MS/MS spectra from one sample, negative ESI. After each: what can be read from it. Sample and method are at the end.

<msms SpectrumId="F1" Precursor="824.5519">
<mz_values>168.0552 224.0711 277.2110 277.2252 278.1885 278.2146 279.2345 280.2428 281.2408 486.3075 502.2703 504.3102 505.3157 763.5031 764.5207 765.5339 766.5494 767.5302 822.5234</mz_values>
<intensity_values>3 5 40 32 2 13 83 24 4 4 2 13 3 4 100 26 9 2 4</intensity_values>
<assignment>"" "" "" "" "" "" "C18H31O2-" "" "" "" "" "C25H47NO7P-" "" "" "C43H75NO8P-" "" "" "" ""</assignment>
</msms>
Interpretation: Probably PE 38:5, C43H76NO8P, as [M+CH3COO]-. A better scan would help confirm this. Estimated probability 0.71. Retention time: 234 s. Energy setting: 20.

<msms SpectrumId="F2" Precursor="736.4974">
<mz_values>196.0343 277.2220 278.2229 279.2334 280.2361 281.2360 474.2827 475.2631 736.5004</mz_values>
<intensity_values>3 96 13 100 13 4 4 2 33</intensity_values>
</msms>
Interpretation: C41H71NO8P-; most likely C41H72NO8P as [M-H]-. No structure assigned. Retention time: 232 s. Energy setting: 20.

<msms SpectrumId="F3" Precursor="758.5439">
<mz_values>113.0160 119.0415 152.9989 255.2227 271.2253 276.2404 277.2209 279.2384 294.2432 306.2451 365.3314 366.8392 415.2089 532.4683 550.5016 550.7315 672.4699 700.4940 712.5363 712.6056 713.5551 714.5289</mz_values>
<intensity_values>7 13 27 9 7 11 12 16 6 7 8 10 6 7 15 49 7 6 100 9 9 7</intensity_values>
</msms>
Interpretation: Ion formula C41H76NO11-; adduct and structure open. A better scan would help confirm this. Much of the strong signal is not assigned to this ion. Retention time: 230 s. Energy setting: 20.

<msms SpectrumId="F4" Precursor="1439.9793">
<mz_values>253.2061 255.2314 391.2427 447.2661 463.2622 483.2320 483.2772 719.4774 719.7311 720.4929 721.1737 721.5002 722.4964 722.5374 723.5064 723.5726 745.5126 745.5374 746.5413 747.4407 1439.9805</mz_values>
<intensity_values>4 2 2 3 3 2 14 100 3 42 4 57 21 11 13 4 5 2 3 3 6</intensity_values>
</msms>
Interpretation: Best ion formula, uncertain: C76H145O20P2-. Another ion of the same compound would help confirm this. Much of the strong signal is not assigned to this ion. Retention time: 236 s. Energy setting: 20.

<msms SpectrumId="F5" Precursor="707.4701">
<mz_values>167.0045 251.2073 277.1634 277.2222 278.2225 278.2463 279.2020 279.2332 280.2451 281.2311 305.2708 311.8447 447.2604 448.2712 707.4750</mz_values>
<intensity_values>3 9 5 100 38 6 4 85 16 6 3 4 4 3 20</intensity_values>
<assignment>"" "" "" "" "" "" "" "C18H31O2-" "" "" "" "" "" "" ""</assignment>
</msms>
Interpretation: Ion formula C40H68O8P-; adduct and structure open. Class: Glycerophospholipids. A better scan would help confirm this. Estimated probability 0.94. Retention time: 224 s. Energy setting: 20.

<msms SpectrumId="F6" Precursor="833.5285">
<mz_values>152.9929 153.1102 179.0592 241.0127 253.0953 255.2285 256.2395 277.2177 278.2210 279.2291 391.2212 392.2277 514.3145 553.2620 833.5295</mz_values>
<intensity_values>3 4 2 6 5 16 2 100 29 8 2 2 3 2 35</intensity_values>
<assignment>"" "" "" "" "C9H17O8-" "" "" "C18H29O2-" "" "" "" "" "" "" ""</assignment>
</msms>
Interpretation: C43H78O13P-; most likely C43H79O13P as [M-H]-. No structure assigned. Class: Glycerophospholipids. A better scan would help confirm this. Estimated probability 0.86. Retention time: 227 s. Energy setting: 20.

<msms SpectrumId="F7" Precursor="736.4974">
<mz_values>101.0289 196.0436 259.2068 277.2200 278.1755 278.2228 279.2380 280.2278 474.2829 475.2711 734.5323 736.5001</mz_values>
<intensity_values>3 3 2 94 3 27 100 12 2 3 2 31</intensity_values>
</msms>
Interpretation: Ion formula C41H71NO8P-; adduct and structure open. Retention time: 233 s. Energy setting: 20.

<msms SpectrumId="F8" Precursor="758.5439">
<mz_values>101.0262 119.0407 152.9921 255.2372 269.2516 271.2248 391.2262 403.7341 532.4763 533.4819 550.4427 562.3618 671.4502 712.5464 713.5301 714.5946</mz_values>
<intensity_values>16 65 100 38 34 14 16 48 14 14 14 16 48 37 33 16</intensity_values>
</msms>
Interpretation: Ion formula C41H76NO11-; adduct and structure open. A better scan would help confirm this. Retention time: 231 s. Energy setting: 20.

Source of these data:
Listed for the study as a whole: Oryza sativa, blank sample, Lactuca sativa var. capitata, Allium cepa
Instrument: Waters Xevo G2 Q-Tof
Run details: tissue: leaf, stem; growth med: soil (promix and vermiculite); organism: Lagenaria siceraria
Dataset: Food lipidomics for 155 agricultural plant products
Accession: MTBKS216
